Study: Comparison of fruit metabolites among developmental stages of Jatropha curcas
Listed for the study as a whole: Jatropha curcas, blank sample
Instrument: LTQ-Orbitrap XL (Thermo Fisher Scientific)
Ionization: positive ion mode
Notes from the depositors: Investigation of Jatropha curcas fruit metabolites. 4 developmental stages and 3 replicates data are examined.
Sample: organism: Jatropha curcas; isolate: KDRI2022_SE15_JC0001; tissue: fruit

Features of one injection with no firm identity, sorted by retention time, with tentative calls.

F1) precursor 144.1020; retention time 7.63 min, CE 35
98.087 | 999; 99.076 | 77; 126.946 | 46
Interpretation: Ion formula probably C7H14NO2+. Much of the strong signal is not assigned to this ion.

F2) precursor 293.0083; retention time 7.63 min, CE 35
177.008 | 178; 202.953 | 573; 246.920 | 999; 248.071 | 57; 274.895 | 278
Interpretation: Likely inorganic or metal-containing ion.

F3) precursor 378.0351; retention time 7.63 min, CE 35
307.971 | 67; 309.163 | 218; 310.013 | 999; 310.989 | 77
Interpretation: Likely inorganic or metal-containing ion. This scan alone may not settle the call.

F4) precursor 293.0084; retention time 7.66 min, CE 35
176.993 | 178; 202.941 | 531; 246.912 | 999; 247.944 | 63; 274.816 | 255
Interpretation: Likely inorganic or metal-containing ion.

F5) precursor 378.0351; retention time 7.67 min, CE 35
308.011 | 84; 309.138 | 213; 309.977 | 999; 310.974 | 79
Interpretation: Likely inorganic or metal-containing ion. This scan alone may not settle the call.

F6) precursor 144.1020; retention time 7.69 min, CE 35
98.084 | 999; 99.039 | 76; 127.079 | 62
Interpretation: Ion formula probably C7H14NO2+. Much of the strong signal is not assigned to this ion.

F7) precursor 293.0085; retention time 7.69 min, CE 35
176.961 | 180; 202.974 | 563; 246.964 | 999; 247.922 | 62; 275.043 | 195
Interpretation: Likely inorganic or metal-containing ion.

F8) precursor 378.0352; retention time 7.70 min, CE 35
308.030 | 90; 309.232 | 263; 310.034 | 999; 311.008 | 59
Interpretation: Likely inorganic or metal-containing ion. This scan alone may not settle the call.

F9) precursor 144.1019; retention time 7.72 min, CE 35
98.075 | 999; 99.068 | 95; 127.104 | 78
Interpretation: Ion formula probably C7H14NO2+. This scan alone may not settle the call. Much of the strong signal is not assigned to this ion.

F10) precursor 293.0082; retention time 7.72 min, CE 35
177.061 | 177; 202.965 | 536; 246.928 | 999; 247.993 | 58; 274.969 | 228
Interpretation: Likely inorganic or metal-containing ion. This scan alone may not settle the call.

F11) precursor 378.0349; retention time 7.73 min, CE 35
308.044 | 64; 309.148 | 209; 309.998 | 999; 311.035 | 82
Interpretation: Likely inorganic or metal-containing ion. This scan alone may not settle the call.

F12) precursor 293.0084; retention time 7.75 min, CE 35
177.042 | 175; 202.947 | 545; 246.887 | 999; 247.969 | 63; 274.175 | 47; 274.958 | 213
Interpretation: Likely inorganic or metal-containing ion. This scan alone may not settle the call.

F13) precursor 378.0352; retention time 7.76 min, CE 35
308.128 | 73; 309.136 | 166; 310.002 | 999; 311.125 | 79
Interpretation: Likely inorganic or metal-containing ion. This scan alone may not settle the call.

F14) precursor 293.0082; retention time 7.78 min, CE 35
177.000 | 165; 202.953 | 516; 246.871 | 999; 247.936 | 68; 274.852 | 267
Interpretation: Likely inorganic or metal-containing ion. This scan alone may not settle the call.

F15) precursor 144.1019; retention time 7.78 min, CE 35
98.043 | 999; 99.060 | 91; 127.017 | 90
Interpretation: Ion formula probably C7H14NO2+. Much of the strong signal is not assigned to this ion.

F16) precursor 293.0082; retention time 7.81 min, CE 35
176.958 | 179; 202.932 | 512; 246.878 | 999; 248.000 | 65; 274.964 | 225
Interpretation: Likely inorganic or metal-containing ion.

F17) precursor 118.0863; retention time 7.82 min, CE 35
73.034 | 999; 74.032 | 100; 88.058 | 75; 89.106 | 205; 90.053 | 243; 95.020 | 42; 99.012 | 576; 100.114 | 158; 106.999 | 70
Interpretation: Ion formula probably C5H12NO2+. This scan alone may not settle the call. Much of the strong signal is not assigned to this ion.

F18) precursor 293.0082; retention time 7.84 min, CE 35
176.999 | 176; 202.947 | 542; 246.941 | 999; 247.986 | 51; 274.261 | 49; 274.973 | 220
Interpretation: Likely inorganic or metal-containing ion.

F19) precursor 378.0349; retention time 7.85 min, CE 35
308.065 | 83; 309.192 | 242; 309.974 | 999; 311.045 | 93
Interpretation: Likely inorganic or metal-containing ion. This scan alone may not settle the call.

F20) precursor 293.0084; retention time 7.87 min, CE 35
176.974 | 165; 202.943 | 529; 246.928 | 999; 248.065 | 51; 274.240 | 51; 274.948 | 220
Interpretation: Likely inorganic or metal-containing ion.

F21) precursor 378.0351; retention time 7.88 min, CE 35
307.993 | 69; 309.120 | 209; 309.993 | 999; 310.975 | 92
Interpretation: Likely inorganic or metal-containing ion. This scan alone may not settle the call.

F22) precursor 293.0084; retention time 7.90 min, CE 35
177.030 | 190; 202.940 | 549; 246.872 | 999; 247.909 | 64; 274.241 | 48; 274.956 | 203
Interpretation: Likely inorganic or metal-containing ion. This scan alone may not settle the call.
